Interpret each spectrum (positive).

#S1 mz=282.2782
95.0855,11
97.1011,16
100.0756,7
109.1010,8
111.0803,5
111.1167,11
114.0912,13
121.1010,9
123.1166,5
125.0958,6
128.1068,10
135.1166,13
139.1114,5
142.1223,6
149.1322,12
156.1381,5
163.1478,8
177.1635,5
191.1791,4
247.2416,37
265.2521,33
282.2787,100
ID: A weak lead: FA 18:1 amide, C18H35NO, [M+H]+. (p = 0.50). Eluted at 26.1 min.
Peak formulas, by exact mass: 95.0855: C7H11+; 97.1011: C7H13+; 100.0756: C5H10NO+; 109.1010: C8H13+; 111.0803: C7H11O+; 111.1167: C8H15+; 114.0912: C6H12NO+; 121.1010: C9H13+; 123.1166: C9H15+; 125.0958: C8H13O+; 128.1068: C7H14NO+; 135.1166: C10H15+; 139.1114: C9H15O+; 142.1223: C8H16NO+; 149.1322: C11H17+; 156.1381: C9H18NO+; 247.2416: C18H31+ (H2O + NH3 lost); 265.2521: C18H33O+ (NH3 lost); 282.2787: C18H36NO+ (precursor)

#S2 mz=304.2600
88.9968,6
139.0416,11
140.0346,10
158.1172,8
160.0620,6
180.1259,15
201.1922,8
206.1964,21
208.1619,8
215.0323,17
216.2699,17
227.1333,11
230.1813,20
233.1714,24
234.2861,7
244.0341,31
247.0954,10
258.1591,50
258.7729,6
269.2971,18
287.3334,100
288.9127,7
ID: Composition C18H35NNaO+; not identified further. Another ion of the same compound would help confirm this. Eluted at 26.1 min.

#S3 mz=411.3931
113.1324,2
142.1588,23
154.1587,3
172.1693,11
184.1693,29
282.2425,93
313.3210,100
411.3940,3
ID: Ion C25H51N2O2+, likely [M+H]+ of C25H50N2O2; structure open. Class: Fatty Acyls. (p = 0.72). Eluted at 26.1 min.
Peak formulas, by exact mass: 142.1588: C9H20N+; 172.1693: C10H22NO+; 184.1693: C11H22NO+; 282.2425: C17H32NO2+; 313.3210: C19H41N2O+ (C6H10O lost); 411.3940: C25H51N2O2+ (precursor)

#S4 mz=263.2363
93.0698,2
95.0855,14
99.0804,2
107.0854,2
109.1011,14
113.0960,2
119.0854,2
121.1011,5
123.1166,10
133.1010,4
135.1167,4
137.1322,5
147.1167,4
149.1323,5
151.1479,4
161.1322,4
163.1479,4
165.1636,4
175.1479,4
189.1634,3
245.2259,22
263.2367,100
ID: Composition C18H31O+; not identified further. (p = 1.00). Eluted at 26.4 min.
Peak formulas, by exact mass: 93.0698: C7H9+; 95.0855: C7H11+; 99.0804: C6H11O+; 107.0854: C8H11+; 109.1011: C8H13+; 113.0960: C7H13O+; 119.0854: C9H11+; 121.1011: C9H13+; 123.1166: C9H15+; 133.1010: C10H13+; 135.1167: C10H15+; 137.1322: C10H17+; 147.1167: C11H15+; 149.1323: C11H17+; 151.1479: C11H19+; 161.1322: C12H17+; 163.1479: C12H19+; 165.1636: C12H21+ (C6H10O lost); 175.1479: C13H19+ (C5H12O lost); 189.1634: C14H21+ (C4H10O lost); 245.2259: C18H29+ (H2O lost); 263.2367: C18H31O+ (precursor)

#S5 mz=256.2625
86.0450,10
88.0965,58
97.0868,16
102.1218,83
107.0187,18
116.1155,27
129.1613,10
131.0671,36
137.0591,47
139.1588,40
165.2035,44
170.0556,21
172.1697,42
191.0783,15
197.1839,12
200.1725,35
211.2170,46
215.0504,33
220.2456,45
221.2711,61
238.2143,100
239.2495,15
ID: Small ions: 172.1697 C10H22NO+. Eluted at 26.4 min.

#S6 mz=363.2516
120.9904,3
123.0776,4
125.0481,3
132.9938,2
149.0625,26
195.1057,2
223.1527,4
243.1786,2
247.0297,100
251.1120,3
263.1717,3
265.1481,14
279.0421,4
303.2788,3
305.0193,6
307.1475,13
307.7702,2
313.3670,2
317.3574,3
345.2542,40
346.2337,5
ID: Composition C22H35O4+; not identified further. This scan alone may not settle the call. Much of the strong signal is not assigned to this ion. Eluted at 26.5 min.

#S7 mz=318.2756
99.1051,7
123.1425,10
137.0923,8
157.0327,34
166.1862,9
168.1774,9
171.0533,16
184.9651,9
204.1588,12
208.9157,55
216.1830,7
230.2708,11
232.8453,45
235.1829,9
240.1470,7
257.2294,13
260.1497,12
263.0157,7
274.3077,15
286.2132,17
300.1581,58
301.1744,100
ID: Tentative composition C19H37NNaO+. This scan alone may not settle the call. Much of the strong signal is not assigned to this ion. Eluted at 26.7 min.

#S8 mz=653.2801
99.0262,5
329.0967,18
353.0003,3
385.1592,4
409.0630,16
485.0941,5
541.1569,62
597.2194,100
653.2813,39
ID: Losses from the precursor: C4H8 to 597.2194. Ranked ion formulas (unconfirmed): C36H42N2NaO8+ (score 0.19, explains 95%). Eluted at 26.9 min.

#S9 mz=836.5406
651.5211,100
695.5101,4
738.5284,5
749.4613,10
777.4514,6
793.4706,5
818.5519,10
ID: Ion C46H79NO10P+, likely [M+H]+ of C46H78NO10P; structure open. This scan alone may not settle the call. (p = 0.93). Eluted at 27.0 min.
Peak formulas, by exact mass: 749.4613: C41H68NO9P+•

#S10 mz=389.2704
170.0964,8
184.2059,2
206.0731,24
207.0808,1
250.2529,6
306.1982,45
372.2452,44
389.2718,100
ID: Losses from the precursor: NH3 to 372.2452. Small ions: 170.0964 C12H12N+. Ranked ion formulas (unconfirmed): C24H38ClN2+ (score 0.46, explains 100%). Eluted at 27.0 min.

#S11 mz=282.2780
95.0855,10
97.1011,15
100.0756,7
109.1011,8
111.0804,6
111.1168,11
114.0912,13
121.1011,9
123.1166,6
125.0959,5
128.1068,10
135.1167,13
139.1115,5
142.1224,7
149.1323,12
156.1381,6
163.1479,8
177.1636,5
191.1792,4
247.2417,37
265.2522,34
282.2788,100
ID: A weak lead: FA 18:1 amide, C18H35NO, [M+H]+. (p = 0.50). Eluted at 27.2 min.
Peak formulas, by exact mass: 95.0855: C7H11+; 97.1011: C7H13+; 100.0756: C5H10NO+; 109.1011: C8H13+; 111.0804: C7H11O+; 111.1168: C8H15+; 114.0912: C6H12NO+; 121.1011: C9H13+; 123.1166: C9H15+; 125.0959: C8H13O+; 128.1068: C7H14NO+; 135.1167: C10H15+; 139.1115: C9H15O+; 142.1224: C8H16NO+; 149.1323: C11H17+; 156.1381: C9H18NO+; 247.2417: C18H31+ (H2O + NH3 lost); 265.2522: C18H33O+ (NH3 lost); 282.2788: C18H36NO+ (precursor)

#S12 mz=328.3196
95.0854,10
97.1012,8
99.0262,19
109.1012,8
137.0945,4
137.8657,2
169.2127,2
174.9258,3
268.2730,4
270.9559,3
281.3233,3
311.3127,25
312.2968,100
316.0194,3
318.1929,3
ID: Tentative composition C20H42NO2+. Much of the strong signal is not assigned to this ion. Eluted at 27.3 min.

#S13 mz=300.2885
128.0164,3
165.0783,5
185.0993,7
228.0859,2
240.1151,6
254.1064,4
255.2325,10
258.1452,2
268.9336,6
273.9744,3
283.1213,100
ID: Composition C18H38NO2+; not identified further. Much of the strong signal is not assigned to this ion. Eluted at 27.3 min.

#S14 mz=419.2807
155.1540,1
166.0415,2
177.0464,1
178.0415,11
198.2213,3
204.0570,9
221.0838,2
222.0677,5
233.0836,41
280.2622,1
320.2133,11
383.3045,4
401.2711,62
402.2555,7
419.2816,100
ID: Losses from the precursor: NH3 to 402.2555, H2O to 401.2711. Ranked ion formulas (unconfirmed): C25H40ClN2O+ (score 0.56, explains 98%). If right, neutral C25H39ClN2O, [M+H]+. If C25H40ClN2O+: main product ions: 402.2555 C25H37ClNO+, 401.2711 C25H38ClN2+, 383.3045 C25H39N2O+, 320.2133 C20H31ClN+, 233.0836 C13H14ClN2+, 222.0677 C12H13ClNO+, 204.0570 C12H11ClN+, 198.2213 C13H28N+, 178.0415 C10H9ClN+. Eluted at 27.4 min.

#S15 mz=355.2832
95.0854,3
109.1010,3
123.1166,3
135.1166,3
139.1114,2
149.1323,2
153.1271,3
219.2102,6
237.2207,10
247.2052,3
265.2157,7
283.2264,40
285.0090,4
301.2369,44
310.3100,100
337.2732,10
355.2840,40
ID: Composition C21H39O4+; not identified further. Eluted at 27.7 min.

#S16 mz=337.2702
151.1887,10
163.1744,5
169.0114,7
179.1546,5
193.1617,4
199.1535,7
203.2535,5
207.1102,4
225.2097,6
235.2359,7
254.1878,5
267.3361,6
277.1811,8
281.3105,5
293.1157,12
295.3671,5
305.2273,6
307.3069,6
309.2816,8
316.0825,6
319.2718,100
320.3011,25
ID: Tentative composition C19H38NaO3+. Another ion of the same compound would help confirm this. Much of the strong signal is not assigned to this ion. Eluted at 28.0 min.

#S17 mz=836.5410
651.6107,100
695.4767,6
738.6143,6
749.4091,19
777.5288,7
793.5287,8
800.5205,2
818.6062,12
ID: Tentative composition C46H79NO10P+. This scan alone may not settle the call. Eluted at 28.1 min.

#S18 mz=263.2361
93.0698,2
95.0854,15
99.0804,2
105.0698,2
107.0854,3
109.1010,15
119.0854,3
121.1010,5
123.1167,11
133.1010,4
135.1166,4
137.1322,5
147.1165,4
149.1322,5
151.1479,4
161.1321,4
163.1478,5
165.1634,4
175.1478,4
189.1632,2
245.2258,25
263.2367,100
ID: Composition C18H31O+; not identified further. (p = 1.00). Eluted at 28.2 min.
Peak formulas, by exact mass: 93.0698: C7H9+; 95.0854: C7H11+; 99.0804: C6H11O+; 105.0698: C8H9+; 107.0854: C8H11+; 109.1010: C8H13+; 119.0854: C9H11+; 121.1010: C9H13+; 123.1167: C9H15+; 133.1010: C10H13+; 135.1166: C10H15+; 137.1322: C10H17+; 147.1165: C11H15+; 149.1322: C11H17+; 151.1479: C11H19+; 161.1321: C12H17+; 163.1478: C12H19+; 165.1634: C12H21+ (C6H10O lost); 175.1478: C13H19+ (C5H12O lost); 189.1632: C14H21+ (C4H10O lost); 245.2258: C18H29+ (H2O lost); 263.2367: C18H31O+ (precursor)

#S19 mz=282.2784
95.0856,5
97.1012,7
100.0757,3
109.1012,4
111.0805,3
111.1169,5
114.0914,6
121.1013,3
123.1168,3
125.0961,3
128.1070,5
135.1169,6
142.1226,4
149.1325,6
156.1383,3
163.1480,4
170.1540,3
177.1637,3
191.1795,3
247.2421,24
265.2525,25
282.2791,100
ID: A weak lead: FA 18:1 amide, C18H35NO, [M+H]+. (p = 0.50). Eluted at 28.3 min.
Peak formulas, by exact mass: 95.0856: C7H11+; 97.1012: C7H13+; 100.0757: C5H10NO+; 109.1012: C8H13+; 111.0805: C7H11O+; 111.1169: C8H15+; 114.0914: C6H12NO+; 121.1013: C9H13+; 123.1168: C9H15+; 125.0961: C8H13O+; 128.1070: C7H14NO+; 135.1169: C10H15+; 142.1226: C8H16NO+; 149.1325: C11H17+; 156.1383: C9H18NO+; 170.1540: C10H20NO+; 247.2421: C18H31+ (H2O + NH3 lost); 265.2525: C18H33O+ (NH3 lost); 282.2791: C18H36NO+ (precursor)

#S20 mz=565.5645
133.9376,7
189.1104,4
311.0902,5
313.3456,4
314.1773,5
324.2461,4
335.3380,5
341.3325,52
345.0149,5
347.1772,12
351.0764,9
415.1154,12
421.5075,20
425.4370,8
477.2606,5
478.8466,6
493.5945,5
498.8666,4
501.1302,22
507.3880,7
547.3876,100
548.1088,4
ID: Composition C36H73N2O2+; not identified further. This scan alone may not settle the call. Much of the strong signal is not assigned to this ion. Eluted at 28.4 min.

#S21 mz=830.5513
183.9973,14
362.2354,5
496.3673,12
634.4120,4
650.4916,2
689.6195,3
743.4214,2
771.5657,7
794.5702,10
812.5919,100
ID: Tentative composition C44H81NO11P+. This scan alone may not settle the call. Much of the strong signal is not assigned to this ion. Eluted at 28.4 min.

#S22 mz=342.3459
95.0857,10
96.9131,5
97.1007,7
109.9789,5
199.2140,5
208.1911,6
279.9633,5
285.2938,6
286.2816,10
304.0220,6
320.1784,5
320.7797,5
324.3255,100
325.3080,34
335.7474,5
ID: Small ions: 97.1007 C7H13+, 95.0857 C7H11+. Eluted at 28.5 min.

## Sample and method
Source: Mus musculus
Acquired on: LTQ Orbitrap Velos
Time: 4 days
Treatment: wild-type West Nile virus
Extract: MPLEx chloroform/methanol, lipid phase
Method: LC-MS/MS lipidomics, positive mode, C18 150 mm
Strain: C57BL/6J
Material: brain cortex
Project: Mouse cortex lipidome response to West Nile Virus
Keywords: omics, lipidomics, WNV
Repository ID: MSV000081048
